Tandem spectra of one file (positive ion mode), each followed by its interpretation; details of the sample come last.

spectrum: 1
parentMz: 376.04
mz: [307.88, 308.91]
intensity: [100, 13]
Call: Best ion formula, uncertain: C15H17Cl3N3O2+. A better scan would help confirm this. RT 2864 s. CE 35.

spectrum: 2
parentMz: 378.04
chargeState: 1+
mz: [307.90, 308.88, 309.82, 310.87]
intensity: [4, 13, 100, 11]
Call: Best ion formula, uncertain: C15H17Cl3N3O2+. The selected precursor is its M+2 isotope peak. RT 2869 s. CE 35.

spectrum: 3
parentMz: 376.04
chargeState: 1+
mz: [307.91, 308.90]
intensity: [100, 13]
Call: Best ion formula, uncertain: C15H17Cl3N3O2+. A better scan would help confirm this. RT 2870 s. CE 35.

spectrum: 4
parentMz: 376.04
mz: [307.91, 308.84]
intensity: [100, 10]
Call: Best ion formula, uncertain: C15H17Cl3N3O2+. A better scan would help confirm this. RT 2888 s. CE 35.

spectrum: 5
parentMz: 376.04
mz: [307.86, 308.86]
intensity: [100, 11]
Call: Best ion formula, uncertain: C15H17Cl3N3O2+. A better scan would help confirm this. RT 2894 s. CE 35.

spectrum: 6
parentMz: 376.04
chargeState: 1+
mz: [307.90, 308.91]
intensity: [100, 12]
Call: Best ion formula, uncertain: C15H17Cl3N3O2+. A better scan would help confirm this. RT 2906 s. CE 35.

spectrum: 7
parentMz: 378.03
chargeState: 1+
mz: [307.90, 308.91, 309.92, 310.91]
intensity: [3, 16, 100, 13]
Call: Best ion formula, uncertain: C15H17Cl3N3O2+. The selected precursor is its M+2 isotope peak. RT 2911 s. CE 35.

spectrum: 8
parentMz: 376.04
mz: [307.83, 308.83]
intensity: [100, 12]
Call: Best ion formula, uncertain: C15H17Cl3N3O2+. A better scan would help confirm this. RT 2912 s. CE 35.

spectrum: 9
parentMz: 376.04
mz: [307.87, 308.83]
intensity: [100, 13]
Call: Best ion formula, uncertain: C15H17Cl3N3O2+. A better scan would help confirm this. RT 2918 s. CE 35.

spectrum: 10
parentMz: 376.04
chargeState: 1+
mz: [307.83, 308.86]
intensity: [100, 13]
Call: Best ion formula, uncertain: C15H17Cl3N3O2+. A better scan would help confirm this. RT 2924 s. CE 35.

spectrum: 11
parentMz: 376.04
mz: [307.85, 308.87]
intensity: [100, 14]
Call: Best ion formula, uncertain: C15H17Cl3N3O2+. A better scan would help confirm this. RT 2931 s. CE 35.

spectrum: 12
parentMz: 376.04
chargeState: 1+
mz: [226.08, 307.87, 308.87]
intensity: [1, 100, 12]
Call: Best ion formula, uncertain: C15H17Cl3N3O2+. A better scan would help confirm this. RT 2937 s. CE 35.

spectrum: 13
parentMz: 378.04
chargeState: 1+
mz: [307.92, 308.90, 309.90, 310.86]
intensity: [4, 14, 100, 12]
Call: Best ion formula, uncertain: C15H17Cl3N3O2+. The selected precursor is its M+2 isotope peak. RT 2942 s. CE 35.

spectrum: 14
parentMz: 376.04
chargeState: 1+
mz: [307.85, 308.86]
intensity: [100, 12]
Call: Best ion formula, uncertain: C15H17Cl3N3O2+. A better scan would help confirm this. RT 2949 s. CE 35.

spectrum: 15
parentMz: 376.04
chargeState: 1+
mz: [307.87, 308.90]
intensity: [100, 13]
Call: Best ion formula, uncertain: C15H17Cl3N3O2+. A better scan would help confirm this. RT 2955 s. CE 35.

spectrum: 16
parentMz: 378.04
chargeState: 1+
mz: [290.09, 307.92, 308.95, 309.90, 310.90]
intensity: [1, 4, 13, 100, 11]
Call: Best ion formula, uncertain: C15H17Cl3N3O2+. The selected precursor is its M+2 isotope peak. RT 2966 s. CE 35.

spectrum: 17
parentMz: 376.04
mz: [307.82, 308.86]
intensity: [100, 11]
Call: Best ion formula, uncertain: C15H17Cl3N3O2+. A better scan would help confirm this. RT 2969 s. CE 35.

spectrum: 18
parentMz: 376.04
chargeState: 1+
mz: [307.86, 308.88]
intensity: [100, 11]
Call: Best ion formula, uncertain: C15H17Cl3N3O2+. A better scan would help confirm this. RT 2975 s. CE 35.

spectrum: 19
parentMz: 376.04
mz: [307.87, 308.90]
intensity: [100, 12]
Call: Best ion formula, uncertain: C15H17Cl3N3O2+. A better scan would help confirm this. RT 2993 s. CE 35.

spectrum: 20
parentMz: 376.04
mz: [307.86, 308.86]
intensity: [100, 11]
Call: Best ion formula, uncertain: C15H17Cl3N3O2+. A better scan would help confirm this. RT 2999 s. CE 35.

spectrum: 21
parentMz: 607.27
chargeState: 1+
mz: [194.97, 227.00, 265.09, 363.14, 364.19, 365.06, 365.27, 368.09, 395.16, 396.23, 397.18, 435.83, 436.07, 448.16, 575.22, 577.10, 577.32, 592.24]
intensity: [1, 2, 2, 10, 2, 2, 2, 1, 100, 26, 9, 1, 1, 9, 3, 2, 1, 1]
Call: Composition C33H39N2O9+; not identified further. A better scan would help confirm this. RT 3019 s. CE 35.

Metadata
Source given for the study: Lotus japonicus
MS platform: LTQ-FT (Thermo Fisher Scientific)
Sample: organism: Lotus japonicus; tissue: stem; ecotype: B-129
Dataset: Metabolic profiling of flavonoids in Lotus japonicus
